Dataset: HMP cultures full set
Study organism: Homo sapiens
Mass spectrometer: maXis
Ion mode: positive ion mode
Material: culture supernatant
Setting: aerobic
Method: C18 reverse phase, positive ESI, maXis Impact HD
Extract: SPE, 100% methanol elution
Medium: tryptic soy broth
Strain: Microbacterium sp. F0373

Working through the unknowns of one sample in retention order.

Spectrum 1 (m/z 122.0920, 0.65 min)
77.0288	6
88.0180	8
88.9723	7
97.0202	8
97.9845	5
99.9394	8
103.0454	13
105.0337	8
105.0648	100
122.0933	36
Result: Losses from the precursor: NH3 to 105.0648. Formula candidates: C3H12N3O2+, score 0.78. If right, neutral C3H11N3O2, [M+H]+. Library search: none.

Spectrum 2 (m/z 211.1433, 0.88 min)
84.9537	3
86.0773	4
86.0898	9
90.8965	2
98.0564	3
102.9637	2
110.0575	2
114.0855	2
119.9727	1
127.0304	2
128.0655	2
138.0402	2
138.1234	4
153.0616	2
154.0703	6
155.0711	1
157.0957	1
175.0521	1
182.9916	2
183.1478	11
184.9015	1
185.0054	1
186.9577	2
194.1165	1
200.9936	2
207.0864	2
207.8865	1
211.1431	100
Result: Ion formula probably C11H19N2O2+.

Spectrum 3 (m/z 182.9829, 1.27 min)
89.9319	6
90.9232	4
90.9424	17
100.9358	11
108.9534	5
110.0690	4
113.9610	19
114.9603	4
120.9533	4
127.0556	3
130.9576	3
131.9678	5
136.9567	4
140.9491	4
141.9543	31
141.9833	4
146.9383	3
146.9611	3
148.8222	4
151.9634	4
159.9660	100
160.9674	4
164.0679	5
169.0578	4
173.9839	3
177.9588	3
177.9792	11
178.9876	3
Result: Likely inorganic or metal-containing ion. Estimated probability 0.80.

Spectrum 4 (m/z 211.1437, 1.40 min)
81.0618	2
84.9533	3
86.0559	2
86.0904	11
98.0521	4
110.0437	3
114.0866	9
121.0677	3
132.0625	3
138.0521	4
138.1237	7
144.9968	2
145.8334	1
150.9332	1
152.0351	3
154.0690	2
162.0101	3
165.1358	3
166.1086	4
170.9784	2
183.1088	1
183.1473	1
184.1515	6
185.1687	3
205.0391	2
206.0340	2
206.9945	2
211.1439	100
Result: Ion formula probably C11H19N2O2+.

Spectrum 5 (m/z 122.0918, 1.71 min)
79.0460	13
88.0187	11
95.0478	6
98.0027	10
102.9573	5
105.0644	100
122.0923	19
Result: Losses from the precursor: NH3 to 105.0644. Formula candidates: C3H12N3O2+, score 0.76. If right, neutral C3H11N3O2, [M+H]+. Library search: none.

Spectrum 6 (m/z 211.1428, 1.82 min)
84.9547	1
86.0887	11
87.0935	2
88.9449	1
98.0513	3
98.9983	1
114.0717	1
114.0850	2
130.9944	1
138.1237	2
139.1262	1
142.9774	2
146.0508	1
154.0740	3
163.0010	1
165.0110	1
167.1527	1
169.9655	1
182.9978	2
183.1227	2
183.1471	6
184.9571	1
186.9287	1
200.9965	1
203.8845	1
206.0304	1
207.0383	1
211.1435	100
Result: Ion formula probably C11H19N2O2+. This scan alone may not settle the call.

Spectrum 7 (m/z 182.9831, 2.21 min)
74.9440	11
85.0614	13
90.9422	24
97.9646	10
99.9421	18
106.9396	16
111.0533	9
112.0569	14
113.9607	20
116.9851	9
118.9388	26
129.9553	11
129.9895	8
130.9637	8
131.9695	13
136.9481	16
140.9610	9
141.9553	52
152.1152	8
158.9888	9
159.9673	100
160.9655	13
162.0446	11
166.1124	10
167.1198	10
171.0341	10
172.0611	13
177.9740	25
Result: Likely inorganic or metal-containing ion. This scan alone may not settle the call. Estimated probability 0.76.

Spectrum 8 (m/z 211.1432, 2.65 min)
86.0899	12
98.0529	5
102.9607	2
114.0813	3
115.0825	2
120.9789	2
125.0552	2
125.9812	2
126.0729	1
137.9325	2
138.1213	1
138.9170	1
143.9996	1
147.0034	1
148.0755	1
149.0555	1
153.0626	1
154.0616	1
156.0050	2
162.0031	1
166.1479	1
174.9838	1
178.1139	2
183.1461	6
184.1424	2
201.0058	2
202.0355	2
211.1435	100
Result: The ion is C11H19N2O2+. This scan alone may not settle the call.

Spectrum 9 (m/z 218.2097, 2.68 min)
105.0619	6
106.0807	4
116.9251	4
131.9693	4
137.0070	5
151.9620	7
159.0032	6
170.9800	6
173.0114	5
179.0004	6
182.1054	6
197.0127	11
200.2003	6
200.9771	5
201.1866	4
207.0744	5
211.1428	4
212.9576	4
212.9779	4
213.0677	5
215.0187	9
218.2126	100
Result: Ion formula probably C12H28NO2+. This scan alone may not settle the call.

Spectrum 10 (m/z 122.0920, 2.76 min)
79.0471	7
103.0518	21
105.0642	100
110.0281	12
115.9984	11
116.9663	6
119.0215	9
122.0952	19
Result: Ion formula probably C3H12N3O2+. This scan alone may not settle the call.

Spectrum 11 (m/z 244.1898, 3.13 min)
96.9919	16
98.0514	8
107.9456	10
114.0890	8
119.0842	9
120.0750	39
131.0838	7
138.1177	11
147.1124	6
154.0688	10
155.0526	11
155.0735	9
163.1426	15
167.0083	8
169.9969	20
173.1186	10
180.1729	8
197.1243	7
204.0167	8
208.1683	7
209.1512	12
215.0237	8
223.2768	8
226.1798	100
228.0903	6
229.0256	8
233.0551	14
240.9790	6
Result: C13H26NO3+; most likely C13H25NO3 as [M+H]+. No structure assigned. Much of the strong signal is not assigned to this ion.

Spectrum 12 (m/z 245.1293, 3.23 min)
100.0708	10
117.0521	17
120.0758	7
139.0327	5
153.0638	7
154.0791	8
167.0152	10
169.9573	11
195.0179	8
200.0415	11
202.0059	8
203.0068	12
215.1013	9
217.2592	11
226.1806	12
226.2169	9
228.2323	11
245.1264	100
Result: Ion formula probably C14H17N2O2+. This scan alone may not settle the call.

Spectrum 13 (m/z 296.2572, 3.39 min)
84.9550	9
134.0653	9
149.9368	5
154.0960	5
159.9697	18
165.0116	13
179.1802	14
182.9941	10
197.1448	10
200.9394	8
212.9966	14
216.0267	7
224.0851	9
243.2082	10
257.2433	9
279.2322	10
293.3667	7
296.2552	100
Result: Ion formula probably C16H35NNaO2+. This ion alone may not settle the call.

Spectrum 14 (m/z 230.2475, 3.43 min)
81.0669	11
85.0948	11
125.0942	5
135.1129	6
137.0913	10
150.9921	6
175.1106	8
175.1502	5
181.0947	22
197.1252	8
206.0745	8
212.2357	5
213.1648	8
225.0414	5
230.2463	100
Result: The ion is C14H32NO+. This scan alone may not settle the call.

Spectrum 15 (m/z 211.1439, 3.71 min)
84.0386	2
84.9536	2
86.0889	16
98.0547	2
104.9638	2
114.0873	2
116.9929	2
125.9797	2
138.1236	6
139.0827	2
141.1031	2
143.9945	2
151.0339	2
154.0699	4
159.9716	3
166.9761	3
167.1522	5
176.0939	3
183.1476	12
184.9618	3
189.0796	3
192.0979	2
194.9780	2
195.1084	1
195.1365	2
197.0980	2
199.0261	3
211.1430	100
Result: C11H19N2O2+; most likely C11H18N2O2 as [M+H]+. No structure assigned.

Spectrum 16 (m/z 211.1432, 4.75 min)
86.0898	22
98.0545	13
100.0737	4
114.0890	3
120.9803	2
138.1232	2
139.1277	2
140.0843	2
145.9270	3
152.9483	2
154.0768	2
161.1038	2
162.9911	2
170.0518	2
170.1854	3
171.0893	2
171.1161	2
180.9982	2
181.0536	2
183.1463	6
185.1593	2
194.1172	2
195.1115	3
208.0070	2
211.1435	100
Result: Ion formula probably C11H19N2O2+.

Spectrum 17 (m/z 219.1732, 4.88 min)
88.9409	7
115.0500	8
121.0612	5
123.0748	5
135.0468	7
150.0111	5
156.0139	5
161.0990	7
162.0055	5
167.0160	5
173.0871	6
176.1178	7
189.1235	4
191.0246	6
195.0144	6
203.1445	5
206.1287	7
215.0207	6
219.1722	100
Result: Ion formula probably C15H23O+. This scan alone may not settle the call.

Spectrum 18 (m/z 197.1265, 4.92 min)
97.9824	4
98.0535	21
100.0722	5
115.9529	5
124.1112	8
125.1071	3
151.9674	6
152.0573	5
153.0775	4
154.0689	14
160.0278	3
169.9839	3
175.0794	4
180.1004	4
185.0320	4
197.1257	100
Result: Losses from the precursor: NH3 to 180.1004. No confident formula. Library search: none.

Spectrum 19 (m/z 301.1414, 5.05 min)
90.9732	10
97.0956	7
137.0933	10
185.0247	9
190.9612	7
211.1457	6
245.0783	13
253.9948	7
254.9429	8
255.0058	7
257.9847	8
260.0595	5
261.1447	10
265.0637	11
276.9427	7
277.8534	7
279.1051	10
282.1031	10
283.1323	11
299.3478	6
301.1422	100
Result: Ion formula probably C16H22NaO4+. This scan alone may not settle the call.
